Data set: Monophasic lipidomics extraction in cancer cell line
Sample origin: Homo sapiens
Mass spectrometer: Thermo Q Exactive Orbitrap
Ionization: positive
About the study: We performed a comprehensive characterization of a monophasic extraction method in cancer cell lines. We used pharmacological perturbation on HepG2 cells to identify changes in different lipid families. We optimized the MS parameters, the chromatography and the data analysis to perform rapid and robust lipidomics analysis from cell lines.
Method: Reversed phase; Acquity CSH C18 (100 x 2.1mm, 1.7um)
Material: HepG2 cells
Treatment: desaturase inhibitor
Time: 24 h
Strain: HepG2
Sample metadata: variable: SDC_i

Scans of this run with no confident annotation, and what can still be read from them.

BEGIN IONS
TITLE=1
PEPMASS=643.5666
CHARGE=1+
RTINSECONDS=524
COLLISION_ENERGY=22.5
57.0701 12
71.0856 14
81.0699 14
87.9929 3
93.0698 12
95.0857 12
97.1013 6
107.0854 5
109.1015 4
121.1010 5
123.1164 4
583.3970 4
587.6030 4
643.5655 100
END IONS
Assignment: Ranked ion formulas (unconfirmed): C42H75O4+, score 0.89. If right, neutral C42H74O4, [M+H]+. If C42H75O4+: fragment formulas: 123.1164 C9H15+, 121.1010 C9H13+, 109.1015 C8H13+, 107.0854 C8H11+, 97.1013 C7H13+, 95.0857 C7H11+, 93.0698 C7H9+, 81.0699 C6H9+, 71.0856 C5H11+, 57.0701 C4H9+.

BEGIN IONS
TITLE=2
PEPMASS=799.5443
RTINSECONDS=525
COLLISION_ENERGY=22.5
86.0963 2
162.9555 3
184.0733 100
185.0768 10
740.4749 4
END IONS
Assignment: Tentatively the lipid PC O-34:2;O (C42H82NO8P, [M+K]+). The selected precursor is its M+1 isotope peak. (p = 0.54) The spectrum may be mixed.

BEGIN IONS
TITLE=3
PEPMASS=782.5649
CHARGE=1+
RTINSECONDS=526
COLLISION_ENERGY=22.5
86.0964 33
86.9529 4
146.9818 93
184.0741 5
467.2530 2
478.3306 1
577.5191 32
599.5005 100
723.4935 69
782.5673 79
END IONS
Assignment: Probably PC 34:1, C42H82NO8P, as [M+Na]+. (p = 0.79).
Peak assignments: 86.0964 C5H12N+; 146.9818 C2H5NaO4P+; 723.4935 C39H73NaO8P+ (C3H9N lost); 782.5673 precursor

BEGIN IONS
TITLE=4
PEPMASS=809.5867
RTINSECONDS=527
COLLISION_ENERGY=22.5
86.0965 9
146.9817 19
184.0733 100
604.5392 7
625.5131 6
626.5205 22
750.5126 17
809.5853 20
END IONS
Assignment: Best ion formula, uncertain: C44H84NNaO8P+. Class: Glycerophospholipids. The selected precursor is its M+1 isotope peak. (p = 0.75)

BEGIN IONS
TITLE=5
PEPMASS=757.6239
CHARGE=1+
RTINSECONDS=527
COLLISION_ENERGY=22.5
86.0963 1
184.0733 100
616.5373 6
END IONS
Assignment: Ion C43H86N2O6P+, likely [M+H]+ of C43H85N2O6P; structure open. Class: Sphingolipids. (p = 0.89).
Peak assignments: 184.0733 C5H15NO4P+

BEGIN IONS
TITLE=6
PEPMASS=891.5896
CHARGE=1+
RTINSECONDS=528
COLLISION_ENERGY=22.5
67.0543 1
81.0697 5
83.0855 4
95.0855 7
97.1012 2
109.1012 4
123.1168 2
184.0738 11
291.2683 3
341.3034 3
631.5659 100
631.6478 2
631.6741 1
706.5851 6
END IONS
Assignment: Tentatively the lipid PI 38:2 (C47H87O13P, [M+H]+). (p = 0.62).
Peak assignments: 81.0697 C6H9+; 95.0855 C7H11+; 184.0738 C9H12O4+•; 631.5659 C41H75O4+

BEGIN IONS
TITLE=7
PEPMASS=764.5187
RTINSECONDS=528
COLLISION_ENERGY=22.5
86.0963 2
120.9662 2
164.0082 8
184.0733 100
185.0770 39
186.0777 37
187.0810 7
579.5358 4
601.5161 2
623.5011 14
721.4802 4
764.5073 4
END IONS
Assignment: Best ion formula, uncertain: C41H76NNaO8P+. Class: Glycerophospholipids. (p = 0.58) The spectrum may be mixed.
Peak assignments: 164.0082 C2H8NNaO4P+; 721.4802 C39H71NaO8P+ (C2H5N lost)

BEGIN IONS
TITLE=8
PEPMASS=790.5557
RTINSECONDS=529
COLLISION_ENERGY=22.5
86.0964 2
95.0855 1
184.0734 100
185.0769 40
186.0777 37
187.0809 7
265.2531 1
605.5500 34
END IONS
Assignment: Ion C42H81NO10P+, likely [M+H]+ of C42H80NO10P; structure open. Class: Glycerophospholipids. (p = 0.89) The spectrum may be mixed.
Peak assignments: 184.0734 C5H15NO4P+; 605.5500 C39H73O4+

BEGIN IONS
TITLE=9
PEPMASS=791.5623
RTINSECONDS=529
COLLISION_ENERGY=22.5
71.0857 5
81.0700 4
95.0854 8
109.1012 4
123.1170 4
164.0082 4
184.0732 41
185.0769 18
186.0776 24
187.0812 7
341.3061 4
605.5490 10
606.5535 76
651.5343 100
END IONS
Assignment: Probably PC 34:2;O2, C42H80NO10P, as [M+H]+. The selected precursor is its M+1 isotope peak. (p = 0.86)

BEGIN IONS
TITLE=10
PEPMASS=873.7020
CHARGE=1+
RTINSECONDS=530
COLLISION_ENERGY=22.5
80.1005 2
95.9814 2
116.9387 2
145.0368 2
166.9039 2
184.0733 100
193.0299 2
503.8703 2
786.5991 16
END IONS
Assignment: Best ion formula, uncertain: C49H98N2O8P+.
Peak assignments: 184.0733 C5H15NO4P+; 786.5991 C44H85NO8P+ (C5H13N lost)

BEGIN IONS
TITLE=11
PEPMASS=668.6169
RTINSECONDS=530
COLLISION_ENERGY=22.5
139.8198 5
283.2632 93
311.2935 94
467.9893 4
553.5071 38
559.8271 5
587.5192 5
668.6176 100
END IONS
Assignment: Best ion formula, uncertain: C41H82NO5+. (p = 0.73).
Peak assignments: 283.2632 C18H35O2+; 311.2935 C20H39O2+; 668.6176 precursor

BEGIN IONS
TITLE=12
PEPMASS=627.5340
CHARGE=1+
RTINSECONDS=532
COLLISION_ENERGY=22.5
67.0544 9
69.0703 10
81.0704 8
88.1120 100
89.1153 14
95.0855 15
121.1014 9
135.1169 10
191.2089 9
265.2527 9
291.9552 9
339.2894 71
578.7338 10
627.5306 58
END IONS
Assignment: The ion is C39H72NaO4+. This ion alone may not settle the call.

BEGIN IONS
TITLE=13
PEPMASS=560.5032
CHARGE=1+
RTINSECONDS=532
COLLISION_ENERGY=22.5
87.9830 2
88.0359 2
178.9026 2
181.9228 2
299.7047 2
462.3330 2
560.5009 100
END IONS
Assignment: The ion is C34H67NNaO3+. This ion alone may not settle the call.

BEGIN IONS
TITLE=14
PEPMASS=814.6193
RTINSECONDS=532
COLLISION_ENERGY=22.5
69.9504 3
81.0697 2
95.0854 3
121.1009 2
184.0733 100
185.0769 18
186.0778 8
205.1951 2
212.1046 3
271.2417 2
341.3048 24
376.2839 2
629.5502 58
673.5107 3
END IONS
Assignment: Tentatively the lipid PC 38:3 (C46H86NO8P, [M+H]+). The selected precursor is its M+2 isotope peak. (p = 0.69) The spectrum may be mixed.

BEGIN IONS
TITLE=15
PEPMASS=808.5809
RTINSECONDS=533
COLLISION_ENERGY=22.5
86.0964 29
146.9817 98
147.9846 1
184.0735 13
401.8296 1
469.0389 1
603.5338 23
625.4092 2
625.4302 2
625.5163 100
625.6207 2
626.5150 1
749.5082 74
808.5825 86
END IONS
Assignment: Best ion formula, uncertain: C44H84NNaO8P+. Class: Glycerophospholipids. (p = 0.77).
Peak assignments: 86.0964 C5H12N+; 146.9817 C2H5NaO4P+; 749.5082 C41H75NaO8P+ (C3H9N lost); 808.5825 precursor

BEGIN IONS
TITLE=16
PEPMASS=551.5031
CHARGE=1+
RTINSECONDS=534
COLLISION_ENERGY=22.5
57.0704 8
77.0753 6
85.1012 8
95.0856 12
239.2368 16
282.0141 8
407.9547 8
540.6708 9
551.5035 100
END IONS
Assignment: Best ion formula, uncertain: C35H67O4+. (p = 0.79).
Peak assignments: 57.0704 C4H9+; 85.1012 C6H13+; 95.0856 C7H11+; 239.2368 C16H31O+; 551.5035 precursor

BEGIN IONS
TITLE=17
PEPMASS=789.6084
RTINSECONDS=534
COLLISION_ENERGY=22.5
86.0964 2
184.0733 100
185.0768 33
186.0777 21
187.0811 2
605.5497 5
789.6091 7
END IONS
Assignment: Best ion formula, uncertain: C43H86N2O8P+. This ion alone may not settle the call. (p = 0.73).
Peak assignments: 184.0733 C5H15NO4P+; 789.6091 precursor

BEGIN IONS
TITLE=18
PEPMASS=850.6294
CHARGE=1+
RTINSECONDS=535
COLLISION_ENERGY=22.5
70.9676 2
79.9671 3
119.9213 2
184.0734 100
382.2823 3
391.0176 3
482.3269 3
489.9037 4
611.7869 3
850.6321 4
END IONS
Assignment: Best ion formula, uncertain: C49H89NO8P+. (p = 0.81).
Peak assignments: 184.0734 C5H15NO4P+; 850.6321 precursor

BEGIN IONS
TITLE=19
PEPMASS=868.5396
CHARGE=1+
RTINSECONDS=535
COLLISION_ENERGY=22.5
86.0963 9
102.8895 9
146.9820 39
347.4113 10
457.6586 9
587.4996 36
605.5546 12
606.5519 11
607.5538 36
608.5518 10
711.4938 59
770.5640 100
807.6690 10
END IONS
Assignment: Losses from the precursor: H3PO4 to 770.5640. Fragments with one fitting formula: 86.0963 C5H12N+.

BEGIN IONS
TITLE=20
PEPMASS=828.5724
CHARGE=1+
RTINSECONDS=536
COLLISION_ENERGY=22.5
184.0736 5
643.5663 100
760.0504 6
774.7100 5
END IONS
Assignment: Best ion formula, uncertain: C45H83NO10P+. Class: Glycerophospholipids. (p = 0.82).
Peak assignments: 184.0736 C5H15NO4P+; 643.5663 C42H75O4+

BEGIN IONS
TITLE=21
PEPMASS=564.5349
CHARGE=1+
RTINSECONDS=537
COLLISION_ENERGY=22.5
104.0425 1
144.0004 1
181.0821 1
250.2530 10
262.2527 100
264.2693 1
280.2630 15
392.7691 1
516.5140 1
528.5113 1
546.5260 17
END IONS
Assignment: Tentatively the lipid Cer 36:2;O2 (C36H69NO3, [M+H]+). (p = 0.65).
Peak assignments: 250.2530 C17H32N+; 262.2527 C18H32N+; 280.2630 C18H34NO+; 546.5260 C36H68NO2+ (H2O lost)

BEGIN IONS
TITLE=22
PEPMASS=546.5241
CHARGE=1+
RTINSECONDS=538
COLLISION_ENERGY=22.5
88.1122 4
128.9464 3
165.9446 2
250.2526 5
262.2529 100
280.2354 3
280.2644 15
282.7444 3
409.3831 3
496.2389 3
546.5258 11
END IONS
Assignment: Tentatively the lipid Cer 36:2;O2 (C36H69NO3, [M+H-H2O]+). (p = 0.62).
Peak assignments: 250.2526 C17H32N+; 262.2529 C18H32N+; 280.2644 C18H34NO+; 546.5258 precursor

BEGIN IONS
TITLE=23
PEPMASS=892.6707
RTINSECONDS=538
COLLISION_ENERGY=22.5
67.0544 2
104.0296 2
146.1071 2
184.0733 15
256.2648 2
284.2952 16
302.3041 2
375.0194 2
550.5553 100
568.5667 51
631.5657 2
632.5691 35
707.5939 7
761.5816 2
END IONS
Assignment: Tentatively the lipid Hex2Cer 36:0;O2 (C48H93NO13, [M+H]+). (p = 0.56).
Peak assignments: 184.0733 C9H12O4+•; 284.2952 C18H38NO+; 550.5553 C36H72NO2+; 568.5667 C36H74NO3+

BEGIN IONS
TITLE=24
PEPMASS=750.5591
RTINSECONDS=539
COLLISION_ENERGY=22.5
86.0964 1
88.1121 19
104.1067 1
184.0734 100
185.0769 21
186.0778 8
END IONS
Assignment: Ion C40H81NO9P+, likely [M+H]+ of C40H80NO9P; structure open. Class: Glycerophospholipids. (p = 0.77) The spectrum may be mixed.
Peak assignments: 88.1121 C5H14N+; 184.0734 C5H15NO4P+

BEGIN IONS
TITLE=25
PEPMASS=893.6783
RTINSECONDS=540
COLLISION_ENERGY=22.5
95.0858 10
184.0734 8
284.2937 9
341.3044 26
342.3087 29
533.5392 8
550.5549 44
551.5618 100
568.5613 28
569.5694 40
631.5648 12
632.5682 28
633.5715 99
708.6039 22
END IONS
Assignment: Tentatively the lipid Hex2Cer 36:0;O2 (C48H93NO13, [M+H]+). The selected precursor is its M+1 isotope peak. (p = 0.52)

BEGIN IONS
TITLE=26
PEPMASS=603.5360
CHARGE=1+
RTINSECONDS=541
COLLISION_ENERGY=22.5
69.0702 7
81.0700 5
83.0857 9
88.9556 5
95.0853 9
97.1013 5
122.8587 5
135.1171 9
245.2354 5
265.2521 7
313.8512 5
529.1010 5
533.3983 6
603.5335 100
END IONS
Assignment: Best ion formula, uncertain: C39H71O4+. (p = 0.73).
Peak assignments: 69.0702 C5H9+; 81.0700 C6H9+; 83.0857 C6H11+; 95.0853 C7H11+; 97.1013 C7H13+; 135.1171 C10H15+; 265.2521 C18H33O+; 603.5335 precursor

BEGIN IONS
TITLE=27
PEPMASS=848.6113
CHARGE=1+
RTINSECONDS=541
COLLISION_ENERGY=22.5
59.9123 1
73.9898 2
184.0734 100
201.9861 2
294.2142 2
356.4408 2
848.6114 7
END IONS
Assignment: Best ion formula, uncertain: C49H87NO8P+. A better scan would help confirm this. (p = 0.71).
Peak assignments: 184.0734 C5H15NO4P+; 848.6114 precursor

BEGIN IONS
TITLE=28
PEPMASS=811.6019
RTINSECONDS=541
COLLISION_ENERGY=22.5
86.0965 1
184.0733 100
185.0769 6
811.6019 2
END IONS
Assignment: Lipid PC 38:4 (C46H84NO8P, [M+H]+); chains and positions are not fixed. The selected precursor is its M+1 isotope peak. (p = 0.91)

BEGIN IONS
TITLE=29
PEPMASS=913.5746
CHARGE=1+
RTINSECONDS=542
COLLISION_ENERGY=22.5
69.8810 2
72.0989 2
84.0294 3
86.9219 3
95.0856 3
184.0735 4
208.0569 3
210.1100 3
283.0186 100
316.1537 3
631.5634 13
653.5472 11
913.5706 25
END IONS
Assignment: Tentatively the lipid PI 38:2 (C47H87O13P, [M+Na]+). This ion alone may not settle the call. (p = 0.63).
Peak assignments: 283.0186 C6H13NaO9P+; 913.5706 precursor
